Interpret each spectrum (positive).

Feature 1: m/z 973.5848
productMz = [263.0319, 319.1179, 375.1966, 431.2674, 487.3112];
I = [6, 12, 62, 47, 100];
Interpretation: Tentative composition C58H87O8P2+. A better scan would help confirm this. Elutes at 170 s.
Annotated peaks: 375.1966 C25H27O3+; 431.2674 C19H45O6P2+
Candidates for C29H43O4P [2M+H]+, with the chance of each: CC(C)(C)c1cc2c(c(C(C)(C)C)c1)OP(=O)(O)Oc1c(cc(C(C)(C)C)cc1C(C)(C)C)C2 0.30; not listed 0.70

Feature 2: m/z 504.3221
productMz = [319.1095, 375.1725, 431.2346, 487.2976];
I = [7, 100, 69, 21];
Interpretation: Tentative composition C29H47NO4P+. Elutes at 168 s.
Annotated peaks: 319.1095 C17H20O4P+; 375.1725 C21H28O4P+; 431.2346 C25H36O4P+ loss of C4H11N; 487.2976 C29H44O4P+ loss of NH3
Candidates for C29H43O4P [M+NH4]+, with the chance of each: CC(C)(C)c1cc2c(c(C(C)(C)C)c1)OP(=O)(O)Oc1c(cc(C(C)(C)C)cc1C(C)(C)C)C2 0.47; not listed 0.53

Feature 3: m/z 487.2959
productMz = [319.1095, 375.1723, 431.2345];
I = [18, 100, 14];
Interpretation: Tentatively CC(C)(C)c1cc2c(c(C(C)(C)C)c1)OP(=O)(O)Oc1c(cc(C(C)(C)C)cc1C(C)(C)C)C2 (C29H43O4P, [M+H]+). Class: Organic phosphoric acids and derivatives. Elutes at 169 s.
Annotated peaks: 319.1095 C17H20O4P+; 375.1723 C21H28O4P+; 431.2345 C25H36O4P+ loss of C4H8
Candidates for C29H43O4P [M+H]+, with the chance of each: CC(C)(C)c1cc2c(c(C(C)(C)C)c1)OP(=O)(O)Oc1c(cc(C(C)(C)C)cc1C(C)(C)C)C2 0.54; CC(C)(C)c1ccc2c(C(C)(C)C)c1Cc1c(C(C)(C)C)ccc(c1C(C)(C)C)OP(=O)(O)O2 0.04; COP1(=O)Oc2c(cc(C(C)(C)C)cc2C(C)(C)C)-c2cc(C(C)(C)C)cc(C(C)(C)C)c2O1 0.04; CC(C)(C)c1cc2c(c(C(C)(C)C)c1)Cc1c(cc(C(C)(C)C)cc1C(C)(C)C)OP(=O)(O)O2 0.04; not listed 0.34

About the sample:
Species: Homo sapiens
Mass spectrometer: LTQ Orbitrap Velos
Treatment: MERS-CoV delta35 mutant infection
Method: lipidomics, positive mode
Time: 18 hours
Material: Calu-3 2B4 cells
Study: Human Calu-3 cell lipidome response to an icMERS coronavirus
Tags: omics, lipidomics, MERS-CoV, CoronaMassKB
